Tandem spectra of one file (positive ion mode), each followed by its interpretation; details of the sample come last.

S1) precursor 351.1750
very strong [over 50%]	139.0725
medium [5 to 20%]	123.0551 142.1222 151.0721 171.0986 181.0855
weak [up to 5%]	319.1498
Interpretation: Small ions: 142.1222 C8H16NO+, 123.0551 C6H7N2O+. tR 159 s.

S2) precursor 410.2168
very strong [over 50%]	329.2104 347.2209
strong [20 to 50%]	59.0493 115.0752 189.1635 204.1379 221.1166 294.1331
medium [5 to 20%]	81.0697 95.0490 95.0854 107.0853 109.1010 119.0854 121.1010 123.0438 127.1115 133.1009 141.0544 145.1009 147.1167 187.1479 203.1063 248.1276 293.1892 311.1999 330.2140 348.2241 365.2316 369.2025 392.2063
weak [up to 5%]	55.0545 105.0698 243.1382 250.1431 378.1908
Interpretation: Tentative composition C21H32NO7+. tR 274 s.
Annotated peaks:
- 55.0545 C4H7+
- 59.0493 C3H7O+
- 81.0697 C6H9+
- 95.0490 C6H7O+
- 95.0854 C7H11+
- 105.0698 C8H9+
- 107.0853 C8H11+
- 109.1010 C8H13+
- 115.0752 C6H11O2+
- 119.0854 C9H11+
- 121.1010 C9H13+
- 123.0438 C7H7O2+
- 127.1115 C8H15O+
- 133.1009 C10H13+
- 141.0544 C7H9O3+
- 145.1009 C11H13+
- 147.1167 C11H15+
- 187.1479 C14H19+
- 189.1635 C14H21+
- 203.1063 C13H15O2+
- 204.1379 C13H18NO+
- 221.1166 C13H17O3+
- 243.1382 C16H19O2+
- 248.1276 C14H18NO3+
- 250.1431 C14H20NO3+
- 294.1331 C15H20NO5+
- 378.1908 C20H28NO6+ (loss of CH4O)
- 392.2063 C21H30NO6+ (loss of H2O)

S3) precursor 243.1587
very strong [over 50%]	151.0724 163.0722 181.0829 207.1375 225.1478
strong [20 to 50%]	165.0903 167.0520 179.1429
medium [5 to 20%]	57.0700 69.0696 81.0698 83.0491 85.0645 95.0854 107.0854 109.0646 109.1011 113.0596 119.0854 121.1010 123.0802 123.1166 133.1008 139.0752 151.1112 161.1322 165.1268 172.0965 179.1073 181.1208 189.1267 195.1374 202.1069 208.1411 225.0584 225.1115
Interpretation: Tentative composition C13H23O4+. tR 199 s.

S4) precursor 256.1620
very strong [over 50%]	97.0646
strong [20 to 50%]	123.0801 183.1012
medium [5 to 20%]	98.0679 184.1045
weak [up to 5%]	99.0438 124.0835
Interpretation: C14H23O4+; most likely C14H22O4 as [M+H]+. No structure assigned. The selected precursor is its M+1 isotope peak. tR 258 s.

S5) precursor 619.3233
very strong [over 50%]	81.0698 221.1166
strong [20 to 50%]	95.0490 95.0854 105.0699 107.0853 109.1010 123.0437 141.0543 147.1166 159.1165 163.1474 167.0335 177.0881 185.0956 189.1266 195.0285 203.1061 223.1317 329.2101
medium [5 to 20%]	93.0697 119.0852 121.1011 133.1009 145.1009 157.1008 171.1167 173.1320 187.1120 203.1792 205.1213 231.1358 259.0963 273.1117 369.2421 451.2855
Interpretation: C37H47O8+; most likely C37H46O8 as [M+H]+. No structure assigned. This ion alone may not settle the call. tR 330 s.
Annotated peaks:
- 81.0698 C6H9+
- 93.0697 C7H9+
- 95.0490 C6H7O+
- 95.0854 C7H11+
- 105.0699 C8H9+
- 107.0853 C8H11+
- 109.1010 C8H13+
- 119.0852 C9H11+
- 121.1011 C9H13+
- 123.0437 C7H7O2+
- 133.1009 C10H13+
- 141.0543 C7H9O3+
- 145.1009 C11H13+
- 147.1166 C11H15+
- 157.1008 C12H13+
- 159.1165 C12H15+
- 163.1474 C12H19+
- 167.0335 C8H7O4+
- 171.1167 C13H15+
- 173.1320 C13H17+
- 185.0956 C13H13O+
- 187.1120 C13H15O+
- 189.1266 C13H17O+
- 195.0285 C9H7O5+
- 203.1061 C13H15O2+
- 203.1792 C15H23+
- 205.1213 C13H17O2+
- 221.1166 C13H17O3+
- 223.1317 C13H19O3+
- 259.0963 C15H15O4+
- 273.1117 C16H17O4+
- 329.2101 C21H29O3+
- 369.2421 C24H33O3+

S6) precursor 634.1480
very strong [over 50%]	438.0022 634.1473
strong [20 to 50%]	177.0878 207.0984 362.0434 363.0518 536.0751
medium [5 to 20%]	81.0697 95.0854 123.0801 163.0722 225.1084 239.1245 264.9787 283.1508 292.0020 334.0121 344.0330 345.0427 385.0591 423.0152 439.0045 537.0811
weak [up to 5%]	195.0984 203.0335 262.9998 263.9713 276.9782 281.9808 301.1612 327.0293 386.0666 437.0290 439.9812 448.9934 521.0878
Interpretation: Small ions: 123.0801 C8H11O+, 95.0854 C7H11+, 81.0697 C6H9+. tR 267 s.

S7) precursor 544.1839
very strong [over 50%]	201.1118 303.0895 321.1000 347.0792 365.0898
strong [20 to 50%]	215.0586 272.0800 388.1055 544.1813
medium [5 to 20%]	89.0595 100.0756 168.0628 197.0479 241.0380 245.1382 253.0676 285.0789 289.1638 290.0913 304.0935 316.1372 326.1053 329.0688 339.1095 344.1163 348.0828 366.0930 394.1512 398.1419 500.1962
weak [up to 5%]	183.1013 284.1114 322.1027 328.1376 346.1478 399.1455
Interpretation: Small ions: 100.0756 C5H10NO+, 89.0595 C4H9O2+. tR 241 s.

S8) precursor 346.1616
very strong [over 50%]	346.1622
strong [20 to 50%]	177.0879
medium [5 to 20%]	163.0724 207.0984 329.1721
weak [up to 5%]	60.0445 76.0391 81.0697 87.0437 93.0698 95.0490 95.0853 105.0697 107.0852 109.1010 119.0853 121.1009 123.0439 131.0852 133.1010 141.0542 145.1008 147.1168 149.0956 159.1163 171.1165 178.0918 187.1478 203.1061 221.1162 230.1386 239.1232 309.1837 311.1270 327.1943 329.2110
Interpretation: Tentative composition C17H25NNaO5+. tR 259 s.
Annotated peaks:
- 60.0445 C2H6NO+
- 76.0391 C2H6NO2+
- 81.0697 C6H9+
- 87.0437 C4H7O2+
- 93.0698 C7H9+
- 95.0490 C6H7O+
- 95.0853 C7H11+
- 105.0697 C8H9+
- 107.0852 C8H11+
- 109.1010 C8H13+
- 119.0853 C9H11+
- 121.1009 C9H13+
- 123.0439 C7H7O2+
- 131.0852 C10H11+
- 133.1010 C10H13+
- 141.0542 C7H9O3+
- 145.1008 C11H13+
- 147.1168 C11H15+
- 149.0956 C10H13O+
- 159.1163 C12H15+
- 163.0724 C8H12NaO2+
- 171.1165 C13H15+
- 177.0879 C9H14NaO2+
- 187.1478 C14H19+
- 203.1061 C13H15O2+
- 207.0984 C10H16NaO3+
- 221.1162 C13H17O3+
- 230.1386 C11H20NO4+
- 346.1622 C17H25NNaO5+ (precursor)

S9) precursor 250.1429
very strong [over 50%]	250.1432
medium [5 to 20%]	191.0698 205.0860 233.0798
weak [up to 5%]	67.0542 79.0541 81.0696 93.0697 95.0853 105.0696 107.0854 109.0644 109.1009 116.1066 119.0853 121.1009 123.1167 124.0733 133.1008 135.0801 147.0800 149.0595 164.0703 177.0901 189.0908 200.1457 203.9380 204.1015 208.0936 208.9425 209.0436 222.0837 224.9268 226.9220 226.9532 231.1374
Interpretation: Tentative composition C14H20NO3+. tR 66 s.
Annotated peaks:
- 67.0542 C5H7+
- 79.0541 C6H7+
- 81.0696 C6H9+
- 93.0697 C7H9+
- 95.0853 C7H11+
- 105.0696 C8H9+
- 107.0854 C8H11+
- 109.0644 C7H9O+
- 109.1009 C8H13+
- 116.1066 C6H14NO+
- 119.0853 C9H11+
- 121.1009 C9H13+
- 123.1167 C9H15+
- 133.1008 C10H13+
- 135.0801 C9H11O+
- 147.0800 C10H11O+
- 149.0595 C9H9O2+
- 164.0703 C9H10NO2+ (loss of C5H10O)
- 177.0901 C11H13O2+ (loss of C3H7NO)
- 189.0908 C12H13O2+ (loss of C2H7NO)
- 191.0698 C11H11O3+ (loss of C3H9N)
- 204.1015 C12H14NO2+ (loss of C2H6O)
- 205.0860 C12H13O3+ (loss of C2H7N)
- 250.1432 C14H20NO3+ (precursor)

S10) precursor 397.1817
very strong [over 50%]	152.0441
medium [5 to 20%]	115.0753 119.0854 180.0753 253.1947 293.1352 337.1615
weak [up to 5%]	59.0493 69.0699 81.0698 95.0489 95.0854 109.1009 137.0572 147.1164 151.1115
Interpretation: Ranked ion formulas (unconfirmed): C18H30NaO8+ (90% of fragment height). Small ions: 119.0854 C9H11+, 115.0753 C6H11O2+. tR 354 s.

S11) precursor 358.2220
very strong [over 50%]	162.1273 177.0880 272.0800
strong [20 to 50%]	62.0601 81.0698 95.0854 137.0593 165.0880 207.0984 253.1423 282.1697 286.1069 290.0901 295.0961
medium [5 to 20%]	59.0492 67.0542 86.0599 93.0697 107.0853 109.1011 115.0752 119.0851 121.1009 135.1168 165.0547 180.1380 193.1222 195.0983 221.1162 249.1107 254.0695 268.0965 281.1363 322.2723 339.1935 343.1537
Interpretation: Small ions: 162.1273 C11H16N+, 135.1168 C10H15+, 121.1009 C9H13+, 119.0851 C9H11+, 115.0752 C6H11O2+, 109.1011 C8H13+, 107.0853 C8H11+, 95.0854 C7H11+, 93.0697 C7H9+, 86.0599 C4H8NO+, 81.0698 C6H9+, 67.0542 C5H7+, 62.0601 C2H8NO+, 59.0492 C3H7O+. tR 307 s.

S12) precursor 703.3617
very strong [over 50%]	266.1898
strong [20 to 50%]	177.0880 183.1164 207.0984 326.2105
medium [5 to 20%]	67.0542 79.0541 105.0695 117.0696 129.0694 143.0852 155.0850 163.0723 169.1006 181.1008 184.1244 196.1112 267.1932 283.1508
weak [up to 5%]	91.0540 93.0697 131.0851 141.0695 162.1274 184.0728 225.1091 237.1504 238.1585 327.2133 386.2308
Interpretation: Small ions: 169.1006 C13H13+, 155.0850 C12H11+, 143.0852 C11H11+, 129.0694 C10H9+, 117.0696 C9H9+, 105.0695 C8H9+, 79.0541 C6H7+, 67.0542 C5H7+. tR 360 s.

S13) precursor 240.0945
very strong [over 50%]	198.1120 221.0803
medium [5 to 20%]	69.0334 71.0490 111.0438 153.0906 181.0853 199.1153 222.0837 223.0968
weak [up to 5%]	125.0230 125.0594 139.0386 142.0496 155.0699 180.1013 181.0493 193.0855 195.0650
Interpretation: The ion is C12H15O5+. The selected precursor is its M+1 isotope peak. tR 104 s.

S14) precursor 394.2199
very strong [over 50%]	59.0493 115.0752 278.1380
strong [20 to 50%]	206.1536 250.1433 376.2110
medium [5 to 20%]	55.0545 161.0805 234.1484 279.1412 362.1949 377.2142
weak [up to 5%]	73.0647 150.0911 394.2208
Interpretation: Small ions: 161.0805 C7H13O4+, 115.0752 C6H11O2+, 59.0493 C3H7O+, 55.0545 C4H7+. tR 334 s.

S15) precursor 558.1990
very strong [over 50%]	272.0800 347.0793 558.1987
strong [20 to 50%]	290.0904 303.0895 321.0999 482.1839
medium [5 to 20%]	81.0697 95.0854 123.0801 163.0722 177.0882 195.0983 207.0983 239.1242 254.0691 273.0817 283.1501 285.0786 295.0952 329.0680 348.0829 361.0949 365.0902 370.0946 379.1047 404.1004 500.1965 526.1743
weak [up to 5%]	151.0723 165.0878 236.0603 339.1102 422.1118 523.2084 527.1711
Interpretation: Ranked ion formulas (unconfirmed): C32H29N3NaO5+ (100% of fragment height). Losses from the precursor: CH4O to 526.1743. Small ions: 123.0801 C8H11O+, 95.0854 C7H11+, 81.0697 C6H9+. tR 252 s.

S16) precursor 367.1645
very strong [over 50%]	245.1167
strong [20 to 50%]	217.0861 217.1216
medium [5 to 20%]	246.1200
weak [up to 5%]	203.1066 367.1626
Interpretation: C21H23N2O4+; most likely C21H22N2O4 as [M+H]+. No structure assigned. tR 197 s.
Annotated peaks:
- 217.0861 C13H13O3+
- 217.1216 C14H17O2+
- 245.1167 C15H17O3+
- 367.1626 C21H23N2O4+ (precursor)

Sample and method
Source: Alternaria
MS platform: Q Exactive
Time: 3 weeks
Method: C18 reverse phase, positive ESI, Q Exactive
Material: fungal culture extract
Extract: ethyl acetate
Title: Chemical and Genetic Fungal Diversity
Keywords: LCMS, ALTERNARIA
